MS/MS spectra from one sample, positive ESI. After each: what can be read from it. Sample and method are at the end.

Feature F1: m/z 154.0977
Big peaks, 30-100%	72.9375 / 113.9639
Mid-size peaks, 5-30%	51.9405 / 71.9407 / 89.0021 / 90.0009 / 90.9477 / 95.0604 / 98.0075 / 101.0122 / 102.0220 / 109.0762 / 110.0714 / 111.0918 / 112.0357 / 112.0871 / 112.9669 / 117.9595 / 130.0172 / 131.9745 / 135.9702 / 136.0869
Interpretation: Ion C7H12N3O+, likely [M+H]+ of C7H11N3O; structure open. Elutes at 8.2 min.

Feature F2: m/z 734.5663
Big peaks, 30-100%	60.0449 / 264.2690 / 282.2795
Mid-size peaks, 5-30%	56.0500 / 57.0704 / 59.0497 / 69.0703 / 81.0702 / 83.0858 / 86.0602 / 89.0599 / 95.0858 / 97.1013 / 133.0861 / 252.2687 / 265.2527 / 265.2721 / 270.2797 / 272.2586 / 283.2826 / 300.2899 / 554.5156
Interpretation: Small ions: 133.0861 C6H13O3+, 97.1013 C7H13+, 95.0858 C7H11+, 89.0599 C4H9O2+, 86.0602 C4H8NO+, 83.0858 C6H11+, 81.0702 C6H9+, 69.0703 C5H9+, 60.0449 C2H6NO+, 59.0497 C3H7O+, 57.0704 C4H9+, 56.0500 C3H6N+. Formula: undetermined. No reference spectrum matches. Elutes at 8.1 min.

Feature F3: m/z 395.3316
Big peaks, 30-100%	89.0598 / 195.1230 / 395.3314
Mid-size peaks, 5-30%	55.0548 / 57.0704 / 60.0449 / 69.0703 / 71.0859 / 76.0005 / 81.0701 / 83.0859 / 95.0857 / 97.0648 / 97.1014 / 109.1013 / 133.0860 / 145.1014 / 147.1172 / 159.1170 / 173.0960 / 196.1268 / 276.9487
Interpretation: Small ions: 159.1170 C12H15+, 147.1172 C11H15+, 145.1014 C11H13+, 133.0860 C6H13O3+, 109.1013 C8H13+, 97.1014 C7H13+, 97.0648 C6H9O+, 95.0857 C7H11+, 89.0598 C4H9O2+, 83.0859 C6H11+, 81.0701 C6H9+, 71.0859 C5H11+, 69.0703 C5H9+, 60.0449 C2H6NO+, 57.0704 C4H9+, 55.0548 C4H7+. Commonly read as 133.0860 (polyethylene glycol unit), 89.0598 (polyethylene glycol unit), though other structures fit. Formula: undetermined. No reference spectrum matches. Elutes at 8.1 min.

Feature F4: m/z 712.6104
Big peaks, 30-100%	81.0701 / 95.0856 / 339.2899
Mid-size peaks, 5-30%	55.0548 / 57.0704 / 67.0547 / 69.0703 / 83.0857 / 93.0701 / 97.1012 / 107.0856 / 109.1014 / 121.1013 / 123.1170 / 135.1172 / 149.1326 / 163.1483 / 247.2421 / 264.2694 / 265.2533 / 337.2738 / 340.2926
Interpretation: Ion C42H82NO7+, likely [M+NH4]+ of C42H78O7; structure open. Elutes at 8.0 min.
Peak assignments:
- 339.2899: C21H39O3+
- 337.2738: C21H37O3+
- 265.2533: C18H33O+
- 264.2694: C18H34N+
- 247.2421: C18H31+
- 163.1483: C12H19+
- 149.1326: C11H17+
- 135.1172: C10H15+
- 123.1170: C9H15+
- 109.1014: C8H13+
- 107.0856: C8H11+
- 97.1012: C7H13+
- 95.0856: C7H11+
- 93.0701: C7H9+
- 83.0857: C6H11+
- 81.0701: C6H9+
- 69.0703: C5H9+
- 67.0547: C5H7+
- 57.0704: C4H9+
- 55.0548: C4H7+
Possible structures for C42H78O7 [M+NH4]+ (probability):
- CCCCCCCCC=CCCCCCCCC(=O)OCC(CO)OC(CO)COC(=O)CCCCCCCC=CCCCCCCCC (0.07)
- CCCCCCCCC=CCCCCCCCC(=O)OCC(O)COCC(O)COC(=O)CCCCCCCC=CCCCCCCCC (0.06)
- other (0.87)

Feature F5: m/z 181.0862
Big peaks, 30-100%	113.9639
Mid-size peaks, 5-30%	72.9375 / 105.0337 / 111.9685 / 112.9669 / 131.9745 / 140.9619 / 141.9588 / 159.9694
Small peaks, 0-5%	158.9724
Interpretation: Best ion formula, uncertain: C10H13O3+. Some main peaks are unassigned, so the spectrum may be mixed. Elutes at 8.9 min.

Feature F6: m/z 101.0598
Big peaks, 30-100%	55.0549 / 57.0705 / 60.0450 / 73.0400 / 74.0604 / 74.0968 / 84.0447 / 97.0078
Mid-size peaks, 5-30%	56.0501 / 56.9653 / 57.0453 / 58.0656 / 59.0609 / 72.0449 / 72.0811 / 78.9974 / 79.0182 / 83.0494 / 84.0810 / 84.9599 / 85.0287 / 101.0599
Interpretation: Mass differences fit H2O to 83.0494, CO2 to 57.0705, CH2O2 to 55.0549. Small ions: 85.0287 C4H5O2+, 83.0494 C5H7O+, 73.0400 C2H5N2O+, 72.0449 C3H6NO+, 60.0450 C2H6NO+, 59.0609 C2H7N2+, 57.0705 C4H9+, 57.0453 C2H5N2+, 56.0501 C3H6N+. Formula: undetermined. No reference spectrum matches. Elutes at 9.0 min.

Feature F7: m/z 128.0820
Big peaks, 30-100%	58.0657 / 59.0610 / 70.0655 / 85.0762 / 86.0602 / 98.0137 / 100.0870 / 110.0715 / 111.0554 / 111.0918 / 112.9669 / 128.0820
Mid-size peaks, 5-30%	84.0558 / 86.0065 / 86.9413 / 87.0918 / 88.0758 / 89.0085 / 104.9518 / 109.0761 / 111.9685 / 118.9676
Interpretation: Best ion formula, uncertain: C5H10N3O+. Elutes at 8.2 min.
Peak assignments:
- 128.0820: C5H10N3O+ precursor
- 111.0554: C5H7N2O+ (loss of NH3)
- 110.0715: C5H8N3+ (loss of H2O)
- 100.0870: C4H10N3+ (loss of CO)
- 88.0758: C4H10NO+ (loss of CN2)
- 86.0602: C4H8NO+ (loss of CH2N2)
- 85.0762: C4H9N2+ (loss of HNCO)
- 84.0558: C3H6N3+ (loss of C2H4O)
- 70.0655: C4H8N+ (loss of CH2N2O)
- 59.0610: C2H7N2+ (loss of C3H3NO)
- 58.0657: C3H8N+ (loss of C2H2N2O)

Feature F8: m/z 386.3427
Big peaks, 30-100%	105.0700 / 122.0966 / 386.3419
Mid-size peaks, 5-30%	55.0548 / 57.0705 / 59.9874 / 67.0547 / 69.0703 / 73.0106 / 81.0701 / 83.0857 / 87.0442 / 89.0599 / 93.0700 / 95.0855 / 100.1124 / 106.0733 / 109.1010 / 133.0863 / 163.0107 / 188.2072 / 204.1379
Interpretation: Ion C26H44NO+, likely [M+H]+ of C26H43NO; structure open. Elutes at 7.2 min.
Peak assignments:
- 386.3419: C26H44NO+ precursor
- 204.1379: C13H18NO+ (loss of C13H26)
- 122.0966: C8H12N+
- 109.1010: C8H13+
- 105.0700: C8H9+
- 100.1124: C6H14N+
- 95.0855: C7H11+
- 93.0700: C7H9+
- 83.0857: C6H11+
- 81.0701: C6H9+
- 69.0703: C5H9+
- 67.0547: C5H7+
- 57.0705: C4H9+
- 55.0548: C4H7+

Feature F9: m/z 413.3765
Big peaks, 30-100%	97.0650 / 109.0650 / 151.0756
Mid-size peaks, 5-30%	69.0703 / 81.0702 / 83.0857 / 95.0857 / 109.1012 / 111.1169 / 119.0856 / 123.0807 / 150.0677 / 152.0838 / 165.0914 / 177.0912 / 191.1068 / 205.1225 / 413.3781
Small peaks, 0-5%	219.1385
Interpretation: Small ions: 165.0914 C10H13O2+, 151.0756 C9H11O2+, 123.0807 C8H11O+, 119.0856 C9H11+, 111.1169 C8H15+, 109.1012 C8H13+, 109.0650 C7H9O+, 97.0650 C6H9O+, 95.0857 C7H11+, 83.0857 C6H11+, 81.0702 C6H9+, 69.0703 C5H9+. Formula: undetermined. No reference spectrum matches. Elutes at 7.8 min.

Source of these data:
Organism: Mus musculus
Instrument: Q Exactive
Preparation in this study: Feces extracted with cold 50% methanol (10 uL per mg), bead homogenized. UHPLC Kinetex C18, water/acetonitrile with 0.1% formic acid, 10 min gradient, Q Exactive, positive ESI, DDA.
Method: C18 positive mode DDA Q Exactive
Material: feces
Data set: Maternal Infant Mouse Antibiotics
Accession: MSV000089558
